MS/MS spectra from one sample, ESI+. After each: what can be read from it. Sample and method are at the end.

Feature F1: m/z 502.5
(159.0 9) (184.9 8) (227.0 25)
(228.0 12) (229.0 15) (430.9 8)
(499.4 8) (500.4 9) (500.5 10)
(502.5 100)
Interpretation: Tentative composition C32H65NNaO+. Another ion of the same compound would help confirm this. Elutes at 11.7 min.

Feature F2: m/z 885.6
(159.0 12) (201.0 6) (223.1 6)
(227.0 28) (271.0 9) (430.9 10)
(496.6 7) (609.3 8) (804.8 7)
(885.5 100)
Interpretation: Tentative composition C55H73N4O6+. Another ion of the same compound would help confirm this. Elutes at 12.2 min.

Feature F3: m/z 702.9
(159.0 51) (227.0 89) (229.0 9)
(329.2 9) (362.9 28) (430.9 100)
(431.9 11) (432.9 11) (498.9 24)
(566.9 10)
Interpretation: Reads as salt cluster ion (C10H6O16F6Na9+). A better scan would help confirm this. Elutes at 10.7 min.

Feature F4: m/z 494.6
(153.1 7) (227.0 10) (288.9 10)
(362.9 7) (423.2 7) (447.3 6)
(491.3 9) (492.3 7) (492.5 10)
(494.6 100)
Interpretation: Tentative composition C34H72N+. A better scan would help confirm this. Elutes at 9.9 min.

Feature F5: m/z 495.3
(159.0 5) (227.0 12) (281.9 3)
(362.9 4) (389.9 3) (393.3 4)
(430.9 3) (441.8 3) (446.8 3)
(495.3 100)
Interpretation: The ion is C29H45NaO3P+. Another ion of the same compound would help confirm this. Elutes at 10.1 min.

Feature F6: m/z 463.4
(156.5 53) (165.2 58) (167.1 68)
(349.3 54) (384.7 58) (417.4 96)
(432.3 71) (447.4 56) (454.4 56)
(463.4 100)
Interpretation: Tentative composition C29H51O4+. A better scan would help confirm this. Elutes at 9.3 min.

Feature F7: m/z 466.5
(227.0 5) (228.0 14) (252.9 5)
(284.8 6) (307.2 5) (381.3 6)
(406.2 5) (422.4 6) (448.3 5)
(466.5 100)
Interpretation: Tentative composition C32H68N+. A better scan would help confirm this. Elutes at 11.3 min.

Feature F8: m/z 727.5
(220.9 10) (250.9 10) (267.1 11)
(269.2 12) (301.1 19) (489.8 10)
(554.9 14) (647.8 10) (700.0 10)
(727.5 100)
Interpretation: Tentative composition C38H62N4NaO8+. The selected precursor is its M+2 isotope peak. Elutes at 6.4 min.

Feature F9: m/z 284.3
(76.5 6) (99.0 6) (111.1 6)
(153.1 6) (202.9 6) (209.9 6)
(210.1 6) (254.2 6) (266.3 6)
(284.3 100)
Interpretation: Tentative composition C18H38NO+. A better scan would help confirm this. Elutes at 10.6 min.

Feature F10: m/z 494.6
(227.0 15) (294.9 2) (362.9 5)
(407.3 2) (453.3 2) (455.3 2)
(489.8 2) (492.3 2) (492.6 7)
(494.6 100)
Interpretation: Tentative composition C34H72N+. A better scan would help confirm this. Elutes at 10.5 min.

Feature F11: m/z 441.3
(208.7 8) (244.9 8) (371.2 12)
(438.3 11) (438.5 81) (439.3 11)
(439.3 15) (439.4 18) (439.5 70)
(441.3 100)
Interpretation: Tentative composition C26H42NaO4+. A better scan would help confirm this. Elutes at 10.7 min.

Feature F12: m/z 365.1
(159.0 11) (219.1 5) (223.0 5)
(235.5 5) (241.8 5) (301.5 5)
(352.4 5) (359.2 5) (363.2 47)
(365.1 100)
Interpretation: Tentative composition C17H21N2O7+. The call may need more than this one scan. Elutes at 6.2 min.

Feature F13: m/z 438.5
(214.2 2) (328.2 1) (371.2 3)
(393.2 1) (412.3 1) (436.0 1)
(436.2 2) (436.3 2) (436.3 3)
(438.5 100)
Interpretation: Tentative composition C30H64N+. A better scan would help confirm this. Elutes at 10.7 min.

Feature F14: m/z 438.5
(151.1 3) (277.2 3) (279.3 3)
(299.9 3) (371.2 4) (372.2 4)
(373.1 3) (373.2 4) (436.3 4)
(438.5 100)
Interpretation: Tentative composition C30H64N+. A better scan would help confirm this. Elutes at 10.7 min.

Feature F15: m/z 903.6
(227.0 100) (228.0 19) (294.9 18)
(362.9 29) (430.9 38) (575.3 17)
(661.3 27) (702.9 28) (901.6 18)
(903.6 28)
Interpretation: Tentative composition C55H75N4O7+. A better scan would help confirm this. Elutes at 12.1 min.

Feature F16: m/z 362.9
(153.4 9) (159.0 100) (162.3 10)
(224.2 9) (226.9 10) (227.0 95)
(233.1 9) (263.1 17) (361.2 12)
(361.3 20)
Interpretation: Reads as inorganic or metal-containing ion. A better scan would help confirm this. Elutes at 10.4 min.

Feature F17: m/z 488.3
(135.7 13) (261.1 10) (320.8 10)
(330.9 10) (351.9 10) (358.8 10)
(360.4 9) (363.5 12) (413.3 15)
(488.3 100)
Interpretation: Tentative composition C26H43NNaO6+. A better scan would help confirm this. Elutes at 3.0 min.

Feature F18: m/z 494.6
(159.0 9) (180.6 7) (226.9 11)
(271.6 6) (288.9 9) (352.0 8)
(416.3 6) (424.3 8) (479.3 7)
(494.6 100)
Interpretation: Tentative composition C34H72N+. A better scan would help confirm this. Elutes at 9.4 min.

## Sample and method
Species: Cyanobacteria
Acquired on: maXis
Study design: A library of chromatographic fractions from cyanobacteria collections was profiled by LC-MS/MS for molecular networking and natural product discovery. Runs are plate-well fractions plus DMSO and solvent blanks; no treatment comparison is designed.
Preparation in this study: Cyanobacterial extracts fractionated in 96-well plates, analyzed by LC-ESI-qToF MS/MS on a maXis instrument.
Run details: method: LC-ESI-qToF MS/MS, maXis
Project: Cyanobacteria
